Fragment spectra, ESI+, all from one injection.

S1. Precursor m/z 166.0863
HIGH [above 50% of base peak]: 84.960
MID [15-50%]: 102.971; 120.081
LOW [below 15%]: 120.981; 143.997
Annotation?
Ion formula C9H12NO2+; adduct and structure open. May be an in-source fragment. Some main peaks are unassigned, so the spectrum may be mixed. Retention 59 s.

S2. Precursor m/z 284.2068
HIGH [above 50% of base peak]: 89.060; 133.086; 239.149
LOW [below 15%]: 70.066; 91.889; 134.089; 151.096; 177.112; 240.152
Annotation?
[M+NH4]+ of C12H26O6; best candidate, uncertain: 3,6,9,12,15-Pentaoxaheptadecan-1-ol, CCOCCOCCOCCOCCOCCO. Retention 59 s.
Fragment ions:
239.149 = C10H23O6+ (loss of C2H7N)
151.096 = C6H15O4+
133.086 = C6H13O3+
89.060 = C4H9O2+
Ranked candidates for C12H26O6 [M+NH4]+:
55% 3,6,9,12,15-Pentaoxaheptadecan-1-ol, CCOCCOCCOCCOCCOCCO
45% something else

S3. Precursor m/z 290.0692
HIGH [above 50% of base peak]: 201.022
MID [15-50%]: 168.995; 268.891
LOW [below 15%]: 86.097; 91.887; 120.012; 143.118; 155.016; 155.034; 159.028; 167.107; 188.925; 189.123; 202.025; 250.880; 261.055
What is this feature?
Ion formula C11H16NO6S+; adduct and structure open. Class: Carboxylic acids and derivatives. This scan alone may not settle the call. Retention 62 s.
Fragment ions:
201.022 = C8H9O4S+ (loss of C3H7NO2)
168.995 = C7H5O3S+
167.107 = C10H15O2+
159.028 = C10H7S+
155.034 = C7H7O4+
155.016 = C7H7O2S+
120.012 = C3H6NO2S+
86.097 = C5H12N+

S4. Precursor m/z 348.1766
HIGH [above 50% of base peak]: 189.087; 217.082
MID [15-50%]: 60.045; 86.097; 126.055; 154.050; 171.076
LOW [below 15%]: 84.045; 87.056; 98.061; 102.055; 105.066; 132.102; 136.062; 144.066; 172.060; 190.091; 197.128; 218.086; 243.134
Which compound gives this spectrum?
[M+H]+ of C14H25N3O7; a weak lead is Ser-Glu-Ile, CCC(C)C(NC(=O)C(CCC(=O)O)NC(=O)C(N)CO)C(=O)O or something close to it. Retention 57 s.
Fragment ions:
243.134 = C11H19N2O4+
217.082 = C8H13N2O5+
197.128 = C10H17N2O2+
189.087 = C7H13N2O4+
172.060 = C7H10NO4+
171.076 = C7H11N2O3+
154.050 = C7H8NO3+
144.066 = C6H10NO3+
132.102 = C6H14NO2+
126.055 = C6H8NO2+
105.066 = C3H9N2O2+
102.055 = C4H8NO2+
98.061 = C5H8NO+
87.056 = C3H7N2O+
86.097 = C5H12N+
84.045 = C4H6NO+
60.045 = C2H6NO+
Ranked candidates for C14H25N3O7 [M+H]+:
24% Ser-Glu-Leu, CC(C)CC(NC(=O)C(CCC(=O)O)NC(=O)C(N)CO)C(=O)O
7% Ser-Glu-Ile, CCC(C)C(NC(=O)C(CCC(=O)O)NC(=O)C(N)CO)C(=O)O
69% something else

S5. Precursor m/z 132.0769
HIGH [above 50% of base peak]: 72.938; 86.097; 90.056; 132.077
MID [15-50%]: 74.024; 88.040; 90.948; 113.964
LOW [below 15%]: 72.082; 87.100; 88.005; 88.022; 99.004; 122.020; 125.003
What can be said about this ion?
Ion formula C4H10N3O2+; adduct and structure open. Retention 62 s.

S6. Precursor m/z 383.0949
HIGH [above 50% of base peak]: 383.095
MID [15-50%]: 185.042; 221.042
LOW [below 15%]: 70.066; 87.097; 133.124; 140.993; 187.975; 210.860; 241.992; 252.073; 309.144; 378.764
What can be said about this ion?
Ion C15H20NaO10+, likely [M+Na]+ of C15H20O10; structure open. This scan alone may not settle the call. Retention 61 s.
Fragment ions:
383.095 = C15H20NaO10+ precursor
221.042 = C9H10NaO5+
185.042 = C6H10NaO5+
133.124 = C7H17O2+

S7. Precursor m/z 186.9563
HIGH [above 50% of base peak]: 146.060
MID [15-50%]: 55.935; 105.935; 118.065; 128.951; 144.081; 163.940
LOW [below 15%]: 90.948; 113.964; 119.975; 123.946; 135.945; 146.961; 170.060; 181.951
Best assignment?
Reads as inorganic or metal-containing ion. Retention 60 s.

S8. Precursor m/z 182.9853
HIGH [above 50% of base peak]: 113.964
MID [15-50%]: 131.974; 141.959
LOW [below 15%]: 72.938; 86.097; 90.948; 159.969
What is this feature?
Reads as inorganic or metal-containing ion. Retention 61 s.

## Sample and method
Sample origin: Homo sapiens
MS platform: Q Exactive
Study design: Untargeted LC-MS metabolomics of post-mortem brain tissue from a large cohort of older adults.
Material: brain tissue
Dataset: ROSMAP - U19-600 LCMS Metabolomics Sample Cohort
Keywords: brain
Repository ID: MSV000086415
